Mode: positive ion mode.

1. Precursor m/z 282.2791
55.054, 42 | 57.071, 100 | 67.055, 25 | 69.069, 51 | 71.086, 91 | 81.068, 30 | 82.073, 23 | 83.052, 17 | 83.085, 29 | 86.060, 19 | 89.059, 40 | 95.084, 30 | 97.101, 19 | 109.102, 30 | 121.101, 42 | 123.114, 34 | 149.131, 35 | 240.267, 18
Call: Best ion formula, uncertain: C18H36NO+. Retention time: 760 s.
Assigned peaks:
55.054 C4H7+
57.071 C4H9+
67.055 C5H7+
69.069 C5H9+
71.086 C5H11+
83.085 C6H11+
86.060 C4H8NO+
97.101 C7H13+
109.102 C8H13+
121.101 C9H13+
149.131 C11H17+

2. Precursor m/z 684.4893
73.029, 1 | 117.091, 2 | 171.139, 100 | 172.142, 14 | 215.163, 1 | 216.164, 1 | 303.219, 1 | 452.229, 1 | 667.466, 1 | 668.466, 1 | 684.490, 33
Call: Ion C34H70NO12+, likely [M+NH4]+ of C34H66O12; structure open. A better scan would help confirm this. Retention time: 731 s.
Candidates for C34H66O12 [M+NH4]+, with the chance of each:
CCCCC(CC)C(=O)OCCOCCOCCOCCOCCOCCOCCOCCOCCOC(=O)C(CC)CCCC (35%)
CCCCCCCC(=O)OCCOCCOCCOCCOCCOCCOCCOCCOCCOC(=O)C(CC)CCCC (6%)
CCCCCCCC(=O)OCCOCCOCCOCCOCCOCCOCCOCCOCCOC(=O)CCCCCCC (3%)
something else (56%)
Assigned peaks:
171.139 C10H19O2+
684.490 precursor

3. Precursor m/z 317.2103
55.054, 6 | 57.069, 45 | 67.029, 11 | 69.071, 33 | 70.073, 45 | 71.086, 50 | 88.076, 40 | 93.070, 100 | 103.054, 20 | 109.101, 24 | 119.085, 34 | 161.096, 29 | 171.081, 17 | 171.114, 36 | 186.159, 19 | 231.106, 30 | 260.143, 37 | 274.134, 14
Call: Best ion formula, uncertain: C20H29O3+. Retention time: 732 s.
Assigned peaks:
55.054 C4H7+
57.069 C4H9+
71.086 C5H11+
93.070 C7H9+
103.054 C8H7+
109.101 C8H13+
119.085 C9H11+
161.096 C11H13O+
171.081 C12H11O+

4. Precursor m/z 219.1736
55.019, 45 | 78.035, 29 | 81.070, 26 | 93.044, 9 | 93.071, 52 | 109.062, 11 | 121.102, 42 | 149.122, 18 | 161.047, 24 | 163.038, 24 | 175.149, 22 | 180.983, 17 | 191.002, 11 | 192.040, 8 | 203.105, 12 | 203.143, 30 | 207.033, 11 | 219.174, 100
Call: The ion is C15H23O+. A better scan would help confirm this. Retention time: 742 s.

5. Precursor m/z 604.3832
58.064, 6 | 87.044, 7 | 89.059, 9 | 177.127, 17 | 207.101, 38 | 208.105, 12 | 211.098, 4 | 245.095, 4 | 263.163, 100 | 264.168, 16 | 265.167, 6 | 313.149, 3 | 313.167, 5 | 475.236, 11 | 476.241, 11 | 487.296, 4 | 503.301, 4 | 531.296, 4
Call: The ion is C34H54NO8+. Retention time: 698 s.

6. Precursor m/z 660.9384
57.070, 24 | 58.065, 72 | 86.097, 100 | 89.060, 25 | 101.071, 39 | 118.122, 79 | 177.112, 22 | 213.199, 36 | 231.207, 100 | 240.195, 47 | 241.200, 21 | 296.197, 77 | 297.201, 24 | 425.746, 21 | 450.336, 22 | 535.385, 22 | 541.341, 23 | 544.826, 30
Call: By mass alone: 118.122 C6H16NO+, 101.071 C4H9N2O+, 89.060 C4H9O2+, 58.065 C3H8N+, 57.070 C4H9+. Often a marker: 89.060 (polyethylene glycol unit); isomers are possible. Retention time: 716 s.

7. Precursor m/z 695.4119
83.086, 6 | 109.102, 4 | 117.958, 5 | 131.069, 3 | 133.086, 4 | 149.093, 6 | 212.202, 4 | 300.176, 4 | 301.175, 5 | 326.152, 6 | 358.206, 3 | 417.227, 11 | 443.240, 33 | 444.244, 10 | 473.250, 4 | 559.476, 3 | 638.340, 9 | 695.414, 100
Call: By mass alone: 133.086 C6H13O3+. Retention time: 721 s.

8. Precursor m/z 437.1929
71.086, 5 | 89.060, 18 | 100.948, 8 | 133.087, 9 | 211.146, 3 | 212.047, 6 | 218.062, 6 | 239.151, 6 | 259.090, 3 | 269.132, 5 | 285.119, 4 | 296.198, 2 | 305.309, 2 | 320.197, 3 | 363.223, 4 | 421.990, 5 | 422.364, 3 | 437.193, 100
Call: Best ion formula, uncertain: C24H30NaO6+. Another ion of the same compound would help confirm this. Retention time: 709 s.

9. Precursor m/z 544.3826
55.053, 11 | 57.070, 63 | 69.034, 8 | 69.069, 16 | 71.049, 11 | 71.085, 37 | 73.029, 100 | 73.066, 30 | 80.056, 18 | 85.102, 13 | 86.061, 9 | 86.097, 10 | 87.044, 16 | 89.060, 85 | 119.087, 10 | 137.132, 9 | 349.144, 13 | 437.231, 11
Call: By mass alone: 87.044 C4H7O2+, 71.085 C5H11+, 71.049 C4H7O+, 69.034 C4H5O+, 57.070 C4H9+. Retention time: 734 s.

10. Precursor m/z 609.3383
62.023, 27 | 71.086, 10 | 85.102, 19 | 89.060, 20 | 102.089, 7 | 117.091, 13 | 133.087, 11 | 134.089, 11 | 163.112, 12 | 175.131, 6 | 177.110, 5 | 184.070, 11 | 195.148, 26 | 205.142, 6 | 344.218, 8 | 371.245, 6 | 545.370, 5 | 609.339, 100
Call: By mass alone: 117.091 C6H13O2+, 89.060 C4H9O2+. Often a marker: 89.060 (polyethylene glycol unit); isomers are possible. Retention time: 699 s.

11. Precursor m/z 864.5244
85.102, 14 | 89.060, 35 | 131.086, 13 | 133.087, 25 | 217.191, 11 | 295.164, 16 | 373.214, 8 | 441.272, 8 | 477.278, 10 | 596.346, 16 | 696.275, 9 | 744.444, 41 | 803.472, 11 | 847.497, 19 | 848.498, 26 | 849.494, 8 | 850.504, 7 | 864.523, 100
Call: Mass differences fit NH3 to 847.497. By mass alone: 89.060 C4H9O2+. Often a marker: 89.060 (polyethylene glycol unit); isomers are possible. Retention time: 701 s.

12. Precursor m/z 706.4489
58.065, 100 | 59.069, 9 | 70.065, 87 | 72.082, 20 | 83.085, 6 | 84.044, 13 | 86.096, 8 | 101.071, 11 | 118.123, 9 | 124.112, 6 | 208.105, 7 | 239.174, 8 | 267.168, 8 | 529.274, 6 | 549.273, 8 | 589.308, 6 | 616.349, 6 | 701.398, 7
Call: By mass alone: 124.112 C8H14N+, 86.096 C5H12N+, 84.044 C4H6NO+, 83.085 C6H11+, 70.065 C4H8N+, 58.065 C3H8N+. Often a marker: 70.065 (proline immonium); isomers are possible. Retention time: 691 s.

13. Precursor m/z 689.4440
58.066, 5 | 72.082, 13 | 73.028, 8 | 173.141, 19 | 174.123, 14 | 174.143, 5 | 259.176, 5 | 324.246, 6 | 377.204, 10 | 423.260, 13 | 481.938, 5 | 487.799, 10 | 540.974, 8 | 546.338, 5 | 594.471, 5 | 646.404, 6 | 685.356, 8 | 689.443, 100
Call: Best ion formula, uncertain: C34H66NaO12+. Another ion of the same compound would help confirm this. Retention time: 731 s.

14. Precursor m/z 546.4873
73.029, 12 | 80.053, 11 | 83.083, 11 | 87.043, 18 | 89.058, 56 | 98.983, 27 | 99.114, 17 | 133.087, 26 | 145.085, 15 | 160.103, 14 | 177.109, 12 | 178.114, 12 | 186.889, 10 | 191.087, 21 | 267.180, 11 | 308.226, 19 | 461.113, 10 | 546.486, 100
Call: Best ion formula, uncertain: C35H64NO3+. A better scan would help confirm this. Retention time: 730 s.

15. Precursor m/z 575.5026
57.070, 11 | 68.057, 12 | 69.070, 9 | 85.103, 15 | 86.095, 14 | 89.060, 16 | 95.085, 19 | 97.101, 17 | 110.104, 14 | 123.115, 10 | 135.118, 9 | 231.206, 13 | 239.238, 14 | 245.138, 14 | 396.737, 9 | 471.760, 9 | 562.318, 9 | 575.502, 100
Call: By mass alone: 97.101 C7H13+, 95.085 C7H11+, 89.060 C4H9O2+, 69.070 C5H9+, 57.070 C4H9+. Often a marker: 89.060 (polyethylene glycol unit); isomers are possible. Retention time: 708 s.

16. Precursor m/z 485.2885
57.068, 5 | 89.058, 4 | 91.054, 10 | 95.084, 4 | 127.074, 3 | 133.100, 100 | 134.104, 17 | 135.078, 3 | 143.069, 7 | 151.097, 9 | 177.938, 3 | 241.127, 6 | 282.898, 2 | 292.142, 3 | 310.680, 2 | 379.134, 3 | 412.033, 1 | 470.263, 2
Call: By mass alone: 151.097 C6H15O4+, 91.054 C7H7+. Retention time: 720 s.

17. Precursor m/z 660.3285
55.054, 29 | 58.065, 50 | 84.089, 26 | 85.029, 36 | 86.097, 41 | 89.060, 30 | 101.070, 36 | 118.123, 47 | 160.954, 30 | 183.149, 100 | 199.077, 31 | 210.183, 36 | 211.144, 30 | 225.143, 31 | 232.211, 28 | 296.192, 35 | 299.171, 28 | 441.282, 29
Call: By mass alone: 101.070 C4H9N2O+, 89.060 C4H9O2+, 86.097 C5H12N+, 58.065 C3H8N+, 55.054 C4H7+. Often a marker: 89.060 (polyethylene glycol unit), 86.097 (leucine or isoleucine immonium); isomers are possible. Retention time: 697 s.

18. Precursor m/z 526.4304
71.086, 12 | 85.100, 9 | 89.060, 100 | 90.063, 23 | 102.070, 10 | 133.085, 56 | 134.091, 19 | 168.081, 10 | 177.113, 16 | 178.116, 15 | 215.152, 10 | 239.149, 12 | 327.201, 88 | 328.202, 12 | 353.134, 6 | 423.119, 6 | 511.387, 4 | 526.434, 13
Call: Ion C27H60NO8+, likely [M+NH4]+ of C27H56O8; structure open. Likely class: Organooxygen compounds. Retention time: 693 s.
Candidates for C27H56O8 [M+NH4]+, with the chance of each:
CCCCCCCCCCCCCOCCOCCOCCOCCOCCOCCOCCO (18%)
CCCCCCCCCCCC(C)OCCOCCOCCOCCOCCOCCOCCO (in silico) (6%)
something else (76%)
Assigned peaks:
71.086 C5H11+
239.149 C10H23O6+
327.201 C14H31O8+
526.434 precursor

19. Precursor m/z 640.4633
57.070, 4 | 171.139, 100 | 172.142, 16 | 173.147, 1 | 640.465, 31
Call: Best ion formula, uncertain: C32H66NO11+. A better scan would help confirm this. Retention time: 740 s.

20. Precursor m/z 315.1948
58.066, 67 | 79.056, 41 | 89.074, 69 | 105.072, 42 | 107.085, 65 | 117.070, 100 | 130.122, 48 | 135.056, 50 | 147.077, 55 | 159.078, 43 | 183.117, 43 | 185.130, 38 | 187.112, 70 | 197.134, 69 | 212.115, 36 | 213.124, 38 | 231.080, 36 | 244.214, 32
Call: Best ion formula, uncertain: C20H27O3+. Much of the strong signal is not assigned to this ion. Retention time: 732 s.

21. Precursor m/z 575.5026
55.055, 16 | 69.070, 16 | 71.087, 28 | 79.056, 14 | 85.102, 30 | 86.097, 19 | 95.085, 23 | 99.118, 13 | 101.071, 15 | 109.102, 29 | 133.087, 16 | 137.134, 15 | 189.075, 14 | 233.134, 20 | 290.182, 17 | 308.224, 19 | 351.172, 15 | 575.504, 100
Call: By mass alone: 101.071 C4H9N2O+, 95.085 C7H11+, 86.097 C5H12N+, 69.070 C5H9+. Often a marker: 86.097 (leucine or isoleucine immonium); isomers are possible. Retention time: 736 s.

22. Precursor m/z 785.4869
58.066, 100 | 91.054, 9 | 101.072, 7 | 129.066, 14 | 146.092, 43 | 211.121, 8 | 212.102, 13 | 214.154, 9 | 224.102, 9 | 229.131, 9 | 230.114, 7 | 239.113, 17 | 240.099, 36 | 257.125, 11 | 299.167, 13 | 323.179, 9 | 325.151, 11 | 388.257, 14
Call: By mass alone: 146.092 C5H12N3O2+, 129.066 C5H9N2O2+, 91.054 C7H7+. Retention time: 690 s.

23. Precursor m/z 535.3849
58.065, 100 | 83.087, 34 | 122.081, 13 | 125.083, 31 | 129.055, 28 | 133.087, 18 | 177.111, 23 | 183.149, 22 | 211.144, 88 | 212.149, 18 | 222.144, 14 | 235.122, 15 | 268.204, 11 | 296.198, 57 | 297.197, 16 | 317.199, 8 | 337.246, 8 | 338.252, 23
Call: By mass alone: 122.081 C4H12NO3+, 58.065 C3H8N+. Retention time: 715 s.

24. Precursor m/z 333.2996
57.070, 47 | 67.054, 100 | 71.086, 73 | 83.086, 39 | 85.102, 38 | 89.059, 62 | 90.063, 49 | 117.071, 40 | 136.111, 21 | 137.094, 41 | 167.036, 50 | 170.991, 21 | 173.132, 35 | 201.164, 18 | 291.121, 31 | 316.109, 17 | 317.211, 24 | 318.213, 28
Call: Ion C19H41O4+, likely [M+H]+ of C19H40O4; structure open. Retention time: 725 s.

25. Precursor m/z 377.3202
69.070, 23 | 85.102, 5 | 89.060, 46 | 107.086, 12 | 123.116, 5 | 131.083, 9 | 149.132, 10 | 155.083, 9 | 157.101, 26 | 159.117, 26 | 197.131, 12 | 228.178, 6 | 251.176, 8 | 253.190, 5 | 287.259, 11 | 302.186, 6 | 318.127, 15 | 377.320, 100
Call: The ion is C28H41+. A better scan would help confirm this. Retention time: 723 s.

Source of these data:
Organism or sample type: Tolypocladium inflatum
Instrument: 6545 Q-TOF LC/MS
Preparation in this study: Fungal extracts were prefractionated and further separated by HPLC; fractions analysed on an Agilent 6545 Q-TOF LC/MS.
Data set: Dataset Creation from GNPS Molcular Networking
